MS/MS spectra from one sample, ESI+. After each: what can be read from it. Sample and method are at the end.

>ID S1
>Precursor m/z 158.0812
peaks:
70.0651:110 "C4H8N+ pyrrolinium (proline/pyrrolidine immonium)"; 84.0444:637 "C4H6NO+"; 106.9918:150;
112.0757:2267 "C6H10NO+"; 125.0024:135; 128.9507:269;
130.0503:113 "C5H8NO3+"; 130.0864:130 "C6H12NO2+"; 135.9453:102;
146.9615:90; 158.0813:10000 "C7H12NO3+ (precursor)"
$$$$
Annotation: Likely N-acetylproline, CC(=O)N1CCCC1C(=O)O (C7H11NO3, [M+H]+).
Possible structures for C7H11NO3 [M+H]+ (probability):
  N-acetylproline, CC(=O)N1CCCC1C(=O)O, p=73%
  other, p=27%

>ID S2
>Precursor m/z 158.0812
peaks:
70.0652:3069 "C4H8N+ pyrrolinium (proline/pyrrolidine immonium)"; 84.0445:474 "C4H6NO+"; 106.9918:244;
112.0757:6602 "C6H10NO+"; 116.0706:1103 "C5H10NO2+"; 125.0025:295;
128.9507:379; 140.0706:659 "C7H10NO2+"; 158.0813:10000 "C7H12NO3+ (precursor)"
$$$$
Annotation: Likely N-acetylproline, CC(=O)N1CCCC1C(=O)O (C7H11NO3, [M+H]+). Class: Carboxylic acids and derivatives.
Possible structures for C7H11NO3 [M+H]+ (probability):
  N-acetylproline, CC(=O)N1CCCC1C(=O)O, p=82%
  other, p=18%

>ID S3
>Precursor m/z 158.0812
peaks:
84.0444:676 "C4H6NO+"; 106.9919:154; 112.0757:2239 "C6H10NO+";
125.0026:204; 128.9507:363; 130.0862:148 "C6H12NO2+";
146.9612:153; 158.0813:10000 "C7H12NO3+ (precursor)"
$$$$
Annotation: Likely N-acetylproline, CC(=O)N1CCCC1C(=O)O (C7H11NO3, [M+H]+).
Possible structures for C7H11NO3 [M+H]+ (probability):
  N-acetylproline, CC(=O)N1CCCC1C(=O)O, p=73%
  other, p=27%

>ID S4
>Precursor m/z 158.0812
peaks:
70.0651:2576 "C4H8N+ pyrrolinium (proline/pyrrolidine immonium)"; 84.0443:389 "C4H6NO+"; 106.9919:452;
112.0757:6064 "C6H10NO+"; 116.0706:1013 "C5H10NO2+"; 125.0026:720;
128.9508:747; 135.9454:263; 140.0706:588 "C7H10NO2+";
146.9615:292; 158.0813:10000 "C7H12NO3+ (precursor)"
$$$$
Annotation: Likely N-acetylproline, CC(=O)N1CCCC1C(=O)O (C7H11NO3, [M+H]+). Class: Carboxylic acids and derivatives.
Possible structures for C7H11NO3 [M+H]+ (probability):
  N-acetylproline, CC(=O)N1CCCC1C(=O)O, p=81%
  other, p=19%

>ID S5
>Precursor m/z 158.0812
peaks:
70.0651:1101 "C4H8N+ pyrrolinium (proline/pyrrolidine immonium)"; 84.0445:564 "C4H6NO+"; 106.9919:840;
112.0757:3594 "C6H10NO+"; 125.0025:1719; 128.9508:1205;
146.9613:671; 158.0813:10000 "C7H12NO3+ (precursor)"
$$$$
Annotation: Likely N-acetylproline, CC(=O)N1CCCC1C(=O)O (C7H11NO3, [M+H]+).
Possible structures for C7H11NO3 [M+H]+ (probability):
  N-acetylproline, CC(=O)N1CCCC1C(=O)O, p=74%
  other, p=26%

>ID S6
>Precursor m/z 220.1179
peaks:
90.0549:5864 "C3H8NO2+"; 184.0966:1323 "C9H14NO3+"; 202.1076:2683 "C9H16NO4+";
220.1179:10000 "C9H18NO5+ (precursor)"
$$$$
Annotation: Likely pantothenic acid, CC(C)(CO)C(O)C(=O)NCCC(=O)O (C9H17NO5, [M+H]+).
Possible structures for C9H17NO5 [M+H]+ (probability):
  pantothenic acid, CC(C)(CO)C(O)C(=O)NCCC(=O)O, p=90%
  other, p=10%

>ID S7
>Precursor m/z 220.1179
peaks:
90.0549:6631 "C3H8NO2+"; 184.0968:1554 "C9H14NO3+"; 202.1075:2649 "C9H16NO4+";
220.1180:10000 "C9H18NO5+ (precursor)"
$$$$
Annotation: Likely pantothenic acid, CC(C)(CO)C(O)C(=O)NCCC(=O)O (C9H17NO5, [M+H]+).
Possible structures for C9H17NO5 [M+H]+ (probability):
  pantothenic acid, CC(C)(CO)C(O)C(=O)NCCC(=O)O, p=90%
  other, p=10%

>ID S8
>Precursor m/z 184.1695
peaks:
84.0808:647 "C5H10N+"; 102.0914:10000 "C5H12NO+"; 184.1696:2065 "C11H22NO+ (precursor)"
$$$$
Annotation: Ion C11H22NO+, likely [M+H]+ of C11H21NO; structure open.

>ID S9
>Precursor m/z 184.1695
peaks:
84.0807:581 "C5H10N+"; 102.0913:10000 "C5H12NO+"; 184.1696:1860 "C11H22NO+ (precursor)"
$$$$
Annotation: Ion C11H22NO+, likely [M+H]+ of C11H21NO; structure open.

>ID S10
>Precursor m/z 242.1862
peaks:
141.1023:1039 "C7H13N2O+"; 225.1600:4810 "C12H21N2O2+"; 242.1865:10000 "C12H24N3O2+ (precursor)"
$$$$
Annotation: Ion C12H24N3O2+, likely [M+H]+ of C12H23N3O2; structure open.

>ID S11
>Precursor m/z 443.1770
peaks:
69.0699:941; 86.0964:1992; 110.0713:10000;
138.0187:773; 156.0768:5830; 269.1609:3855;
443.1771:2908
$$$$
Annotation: Formula candidates: C18H27N4O9+ 0.62. The first would be C18H26N4O9 as [M+H]+. Assuming C18H27N4O9+: main product ions: 269.1609 C12H21N4O3+, 156.0768 C6H10N3O2+, 138.0187 C6H4NO3+, 110.0713 C5H8N3+, 86.0964 C5H12N+, 69.0699 C5H9+.

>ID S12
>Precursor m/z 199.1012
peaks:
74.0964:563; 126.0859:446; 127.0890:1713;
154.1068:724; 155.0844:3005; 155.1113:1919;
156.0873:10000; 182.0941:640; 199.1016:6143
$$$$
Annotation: Precursor loses CO2 to 155.1113.

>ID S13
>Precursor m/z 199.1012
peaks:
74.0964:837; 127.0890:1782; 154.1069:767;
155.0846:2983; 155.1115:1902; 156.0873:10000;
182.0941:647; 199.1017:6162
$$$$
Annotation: Precursor loses CO2 to 155.1115.

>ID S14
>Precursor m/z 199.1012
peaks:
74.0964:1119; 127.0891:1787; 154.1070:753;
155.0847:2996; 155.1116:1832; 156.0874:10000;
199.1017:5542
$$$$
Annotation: Precursor loses CO2 to 155.1116.

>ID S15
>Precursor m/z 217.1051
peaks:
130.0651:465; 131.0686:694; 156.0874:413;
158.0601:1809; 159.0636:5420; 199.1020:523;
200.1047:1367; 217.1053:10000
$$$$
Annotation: The ion is C13H14NO2+. What was isolated is the M+1 isotope of that ion.

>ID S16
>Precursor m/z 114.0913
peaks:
69.0699:97 "C5H9+"; 72.0808:334 "C4H10N+"; 79.0542:112 "C6H7+";
96.0809:106 "C6H10N+"; 114.0914:10000 "C6H12NO+ (precursor)"
$$$$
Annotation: Ion C6H12NO+, likely [M+H]+ of C6H11NO; structure open.

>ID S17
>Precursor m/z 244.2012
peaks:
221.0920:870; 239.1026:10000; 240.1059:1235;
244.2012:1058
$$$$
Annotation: Best ion formula, uncertain: C12H26N3O2+. Another ion of the same compound would help confirm this. Much of the strong signal is not assigned to this ion.

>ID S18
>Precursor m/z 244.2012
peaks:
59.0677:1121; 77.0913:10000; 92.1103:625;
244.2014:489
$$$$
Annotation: Best ion formula, uncertain: C12H26N3O2+. Another ion of the same compound would help confirm this. Much of the strong signal is not assigned to this ion.

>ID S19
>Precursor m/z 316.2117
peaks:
159.0652:672 "C7H11O4+"; 176.0917:671 "C7H14NO4+"; 216.1231:2698 "C10H18NO4+";
316.2119:10000 "C16H30NO5+ (precursor)"
$$$$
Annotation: [M+H]+ of C16H29NO5; best candidate, uncertain: COC(=O)CCC(=O)OCCN1C(C)(C)CC(O)CC1(C)C.
Possible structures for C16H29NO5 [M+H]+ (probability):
  COC(=O)CCC(=O)OCCN1C(C)(C)CC(O)CC1(C)C, p=64%
  C=C(CC(=O)OC)OOCCN1C(C)(C)CC(O)CC1(C)C, p=6%
  COC(=O)CCC(=O)OCCN1C(C)(C)CCC(O)C1(C)C, p=3%
  other, p=27%

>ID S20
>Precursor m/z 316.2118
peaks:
159.0653:717 "C7H11O4+"; 176.0917:709 "C7H14NO4+"; 216.1231:2974 "C10H18NO4+";
316.2118:10000 "C16H30NO5+ (precursor)"
$$$$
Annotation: [M+H]+ of C16H29NO5; best candidate, uncertain: COC(=O)CCC(=O)OCCN1C(C)(C)CC(O)CC1(C)C.
Possible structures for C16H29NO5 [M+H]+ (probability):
  COC(=O)CCC(=O)OCCN1C(C)(C)CC(O)CC1(C)C, p=64%
  C=C(CC(=O)OC)OOCCN1C(C)(C)CC(O)CC1(C)C, p=6%
  COC(=O)CCC(=O)OCCN1C(C)(C)CCC(O)C1(C)C, p=3%
  other, p=27%

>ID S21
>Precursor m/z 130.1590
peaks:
57.0699:620 "C4H9+"; 74.0964:702 "C4H12N+"; 84.0444:1188;
130.1591:10000 "C8H20N+ (precursor)"
$$$$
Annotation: The ion is C8H20N+. Class: Organonitrogen compounds.

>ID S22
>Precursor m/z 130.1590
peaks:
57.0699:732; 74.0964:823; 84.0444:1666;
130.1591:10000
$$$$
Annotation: The ion is C8H20N+.

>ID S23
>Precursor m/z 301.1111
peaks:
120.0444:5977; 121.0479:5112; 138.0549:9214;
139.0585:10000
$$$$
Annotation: Ion C13H18NO7+, likely [M+H]+ of C13H17NO7; structure open. What was isolated is the M+1 isotope of that ion.

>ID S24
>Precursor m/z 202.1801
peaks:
57.0699:921 "C4H9+"; 62.0600:6958 "C2H8NO+"; 123.1168:1011 "C9H15+";
130.0077:850; 202.1802:10000 "C11H24NO2+ (precursor)"
$$$$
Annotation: [M+H]+ of C11H23NO2; best candidate, uncertain: N-(2-hydroxyethyl)nonanamide, CCCCCCCCC(=O)NCCO.
Possible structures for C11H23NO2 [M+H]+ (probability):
  N-(2-hydroxyethyl)nonanamide, CCCCCCCCC(=O)NCCO, p=66%
  N-(2-hydroxyethyl)-7-methyloctanamide, CC(C)CCCCCC(=O)NCCO, p=9%
  other, p=25%

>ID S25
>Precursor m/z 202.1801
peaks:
57.0699:3107 "C4H9+"; 62.0601:10000 "C2H8NO+"; 81.0699:1548 "C6H9+";
123.1169:1359 "C9H15+"; 202.1803:4232 "C11H24NO2+ (precursor)"
$$$$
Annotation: Likely 4-Hydroxy-1-(2-hydroxyethyl)-2,2,6,6-tetramethylpiperidine, CC1(C)CC(O)CC(C)(C)N1CCO (C11H23NO2, [M+H]+).
Possible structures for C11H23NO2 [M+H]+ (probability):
  4-Hydroxy-1-(2-hydroxyethyl)-2,2,6,6-tetramethylpiperidine, CC1(C)CC(O)CC(C)(C)N1CCO, p=85%
  other, p=15%
